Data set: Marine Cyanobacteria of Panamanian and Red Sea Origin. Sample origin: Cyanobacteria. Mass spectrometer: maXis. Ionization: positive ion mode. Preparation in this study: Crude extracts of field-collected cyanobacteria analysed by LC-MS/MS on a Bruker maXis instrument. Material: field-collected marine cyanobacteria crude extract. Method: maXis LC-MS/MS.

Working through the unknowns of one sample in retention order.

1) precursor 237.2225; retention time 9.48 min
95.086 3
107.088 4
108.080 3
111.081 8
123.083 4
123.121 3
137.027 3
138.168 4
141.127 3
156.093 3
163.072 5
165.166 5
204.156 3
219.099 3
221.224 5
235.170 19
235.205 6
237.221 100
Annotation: Ion formula probably C16H29O+. This scan alone may not settle the call.

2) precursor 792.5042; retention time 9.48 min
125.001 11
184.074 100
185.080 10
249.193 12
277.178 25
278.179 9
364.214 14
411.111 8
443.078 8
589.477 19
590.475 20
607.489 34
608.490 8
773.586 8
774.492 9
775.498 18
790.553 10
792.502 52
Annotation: A weak lead: PS 34:2;O2, C40H74NO12P, [M+H]+.
Peak formulas, by exact mass: 125.001: C2H6O4P+; 185.080: C9H13O4+; 277.178: C17H25O3+; 364.214: C20H30NO5+; 774.492: C40H73NO11P+; 792.502: C40H75NO12P+ precursor

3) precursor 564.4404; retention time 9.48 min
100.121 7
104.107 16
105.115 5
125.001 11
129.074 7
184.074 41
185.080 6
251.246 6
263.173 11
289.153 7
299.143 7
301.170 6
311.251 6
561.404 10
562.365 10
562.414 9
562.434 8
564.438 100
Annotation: Ion formula probably C30H63NO6P+.

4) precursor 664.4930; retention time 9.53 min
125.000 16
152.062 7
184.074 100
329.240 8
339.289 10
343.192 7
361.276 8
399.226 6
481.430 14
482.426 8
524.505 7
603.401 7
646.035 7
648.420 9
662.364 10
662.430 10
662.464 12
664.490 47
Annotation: C35H71NO8P+; most likely C35H70NO8P as [M+H]+. No structure assigned.
Peak formulas, by exact mass: 125.000: C2H6O4P+; 339.289: C21H39O3+; 481.430: C30H57O4+; 524.505: C33H66NO3+; 664.490: C35H71NO8P+ precursor

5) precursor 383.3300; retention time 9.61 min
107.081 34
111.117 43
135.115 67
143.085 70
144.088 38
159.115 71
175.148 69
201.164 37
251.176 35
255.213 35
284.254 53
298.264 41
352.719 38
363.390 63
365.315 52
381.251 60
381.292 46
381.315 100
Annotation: Ion formula probably C27H43O+.

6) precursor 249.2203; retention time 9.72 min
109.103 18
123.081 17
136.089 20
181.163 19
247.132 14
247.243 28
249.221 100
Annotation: Ion formula probably C15H30NaO+. This ion alone may not settle the call.

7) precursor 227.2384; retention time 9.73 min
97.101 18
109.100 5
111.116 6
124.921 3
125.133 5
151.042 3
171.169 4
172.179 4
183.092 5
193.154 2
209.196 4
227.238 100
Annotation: Ion formula probably C15H31O+.
Peak formulas, by exact mass: 97.101: C7H13+; 109.100: C8H13+; 111.116: C8H15+; 125.133: C9H17+; 227.238: C15H31O+ precursor

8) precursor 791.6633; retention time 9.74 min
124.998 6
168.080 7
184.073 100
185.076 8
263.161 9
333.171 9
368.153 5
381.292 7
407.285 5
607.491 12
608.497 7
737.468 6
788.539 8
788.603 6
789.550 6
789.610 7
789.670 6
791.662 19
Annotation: A weak lead: PC O-36:1, C44H88NO7P, [M+NH4]+.
Peak formulas, by exact mass: 608.497: C33H71NO6P+; 791.662: C44H92N2O7P+ precursor

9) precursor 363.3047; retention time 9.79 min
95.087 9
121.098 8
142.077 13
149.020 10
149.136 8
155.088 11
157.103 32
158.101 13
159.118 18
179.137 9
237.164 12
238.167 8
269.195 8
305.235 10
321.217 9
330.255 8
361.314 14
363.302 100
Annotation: Ion formula probably C27H39+. This spectrum alone may not be enough to confirm it.

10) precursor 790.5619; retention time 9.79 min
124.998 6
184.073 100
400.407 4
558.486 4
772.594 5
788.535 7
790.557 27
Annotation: Ion formula probably C42H81NO10P+.
Peak formulas, by exact mass: 124.998: C2H6O4P+; 558.486: C36H64NO3+; 790.557: C42H81NO10P+ precursor

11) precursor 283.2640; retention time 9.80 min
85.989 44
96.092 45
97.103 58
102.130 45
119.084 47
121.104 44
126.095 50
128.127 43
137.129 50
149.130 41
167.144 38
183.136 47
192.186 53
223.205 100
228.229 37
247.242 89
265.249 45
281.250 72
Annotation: A weak lead: FA 18:1, C18H34O2, [M+H]+.

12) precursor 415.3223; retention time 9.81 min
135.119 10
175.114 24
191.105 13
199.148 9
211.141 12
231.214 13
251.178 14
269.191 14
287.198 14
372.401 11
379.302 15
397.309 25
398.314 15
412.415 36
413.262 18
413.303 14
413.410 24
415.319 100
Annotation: Ion formula probably C27H43O3+.

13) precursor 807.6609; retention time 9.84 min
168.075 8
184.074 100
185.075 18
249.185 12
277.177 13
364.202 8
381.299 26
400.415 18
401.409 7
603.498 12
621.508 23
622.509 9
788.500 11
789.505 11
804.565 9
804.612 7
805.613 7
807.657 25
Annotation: C44H92N2O8P+; most likely C44H88NO8P as [M+NH4]+. No structure assigned.
Peak formulas, by exact mass: 249.185: C16H25O2+; 400.415: C25H54NO2+; 401.409: C24H53N2O2+; 807.657: C44H92N2O8P+ precursor

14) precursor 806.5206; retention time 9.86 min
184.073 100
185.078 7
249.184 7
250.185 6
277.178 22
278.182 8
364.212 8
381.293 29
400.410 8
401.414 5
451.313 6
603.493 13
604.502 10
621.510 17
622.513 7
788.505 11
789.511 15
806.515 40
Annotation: Ion formula probably C41H77NO12P+. This scan alone may not settle the call.
Peak formulas, by exact mass: 249.184: C16H25O2+; 277.178: C17H25O3+; 364.212: C20H30NO5+; 401.414: C29H53+; 604.502: C34H71NO5P+; 621.510: C38H69O6+; 788.505: C41H75NO11P+; 806.515: C41H77NO12P+ precursor

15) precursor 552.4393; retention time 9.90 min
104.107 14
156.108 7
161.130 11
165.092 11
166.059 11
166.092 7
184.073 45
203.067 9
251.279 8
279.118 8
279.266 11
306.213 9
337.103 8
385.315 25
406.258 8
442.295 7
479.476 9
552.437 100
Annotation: Ion formula probably C29H63NO6P+.

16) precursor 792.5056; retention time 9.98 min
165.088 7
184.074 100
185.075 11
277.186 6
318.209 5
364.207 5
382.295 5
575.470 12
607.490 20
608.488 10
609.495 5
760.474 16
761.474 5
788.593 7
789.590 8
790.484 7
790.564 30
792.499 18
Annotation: A weak lead: PS 34:2;O2, C40H74NO12P, [M+H]+.
Peak formulas, by exact mass: 318.209: C19H28NO3+; 382.295: C22H40NO4+; 575.470: C36H63O5+; 608.488: C36H66NO6+; 760.474: C39H71NO11P+; 792.499: C40H75NO12P+ precursor

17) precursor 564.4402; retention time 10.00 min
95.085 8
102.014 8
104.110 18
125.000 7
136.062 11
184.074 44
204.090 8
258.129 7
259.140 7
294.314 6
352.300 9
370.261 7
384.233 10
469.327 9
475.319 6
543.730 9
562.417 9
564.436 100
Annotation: A weak lead: LPC O-22:1, C30H62NO6P, [M+H]+.

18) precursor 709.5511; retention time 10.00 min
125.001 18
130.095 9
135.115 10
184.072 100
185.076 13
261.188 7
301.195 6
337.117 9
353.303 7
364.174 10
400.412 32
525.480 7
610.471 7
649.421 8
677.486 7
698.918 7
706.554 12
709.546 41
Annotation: A weak lead: PC 29:0, C37H74NO8P, [M+NH4]+.
Peak formulas, by exact mass: 125.001: C2H6O4P+; 135.115: C10H15+; 261.188: C17H25O2+; 353.303: C22H41O3+; 400.412: C25H54NO2+; 709.546: C37H78N2O8P+ precursor

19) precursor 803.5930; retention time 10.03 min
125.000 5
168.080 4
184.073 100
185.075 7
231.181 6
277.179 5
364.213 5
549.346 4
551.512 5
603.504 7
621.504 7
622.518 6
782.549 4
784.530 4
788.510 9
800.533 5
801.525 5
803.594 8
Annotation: Ion formula probably C43H84N2O9P+.
Peak formulas, by exact mass: 125.000: C2H6O4P+; 364.213: C20H30NO5+; 803.594: C43H84N2O9P+ precursor

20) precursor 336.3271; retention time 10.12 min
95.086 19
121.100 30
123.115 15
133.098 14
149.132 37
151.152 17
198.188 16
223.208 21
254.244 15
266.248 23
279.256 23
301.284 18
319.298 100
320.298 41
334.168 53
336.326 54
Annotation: Ion formula probably C22H42NO+.
Peak formulas, by exact mass: 95.086: C7H11+; 121.100: C9H13+; 123.115: C9H15+; 149.132: C11H17+; 223.208: C15H27O+; 266.248: C17H32NO+; 319.298: C22H39O+; 320.298: C21H38NO+; 336.326: C22H42NO+ precursor

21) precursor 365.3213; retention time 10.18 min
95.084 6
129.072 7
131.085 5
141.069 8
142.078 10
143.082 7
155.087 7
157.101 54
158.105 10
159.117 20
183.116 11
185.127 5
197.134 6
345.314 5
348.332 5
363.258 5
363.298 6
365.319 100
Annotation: Ion formula probably C27H41+.
Peak formulas, by exact mass: 95.084: C7H11+; 131.085: C10H11+; 141.069: C11H9+; 155.087: C12H11+; 157.101: C12H13+; 159.117: C12H15+; 183.116: C14H15+; 197.134: C15H17+; 365.319: C27H41+ precursor

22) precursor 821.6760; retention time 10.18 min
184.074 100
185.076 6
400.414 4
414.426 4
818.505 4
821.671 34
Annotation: Ion formula probably C45H94N2O8P+.
Peak formulas, by exact mass: 400.414: C25H54NO2+; 821.671: C45H94N2O8P+ precursor

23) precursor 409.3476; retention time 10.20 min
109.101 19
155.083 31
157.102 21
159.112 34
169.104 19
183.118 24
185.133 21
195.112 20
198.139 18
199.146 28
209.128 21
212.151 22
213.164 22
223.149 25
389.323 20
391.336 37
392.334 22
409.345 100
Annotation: Ion formula probably C29H45O+.
Peak formulas, by exact mass: 109.101: C8H13+; 157.102: C12H13+; 183.118: C14H15+; 185.133: C14H17+; 213.164: C16H21+; 223.149: C17H19+; 391.336: C29H43+; 409.345: C29H45O+ precursor

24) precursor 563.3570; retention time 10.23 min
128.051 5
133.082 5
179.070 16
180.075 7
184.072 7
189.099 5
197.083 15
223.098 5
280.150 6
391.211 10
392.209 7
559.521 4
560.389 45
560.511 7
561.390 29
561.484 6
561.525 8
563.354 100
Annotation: Ion formula probably C30H52NaO8+. This scan alone may not settle the call.

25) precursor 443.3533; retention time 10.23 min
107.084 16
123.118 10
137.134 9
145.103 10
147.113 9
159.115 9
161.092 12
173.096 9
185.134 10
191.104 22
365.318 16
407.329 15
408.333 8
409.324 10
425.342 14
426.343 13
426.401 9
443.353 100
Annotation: Ion formula probably C29H47O3+.
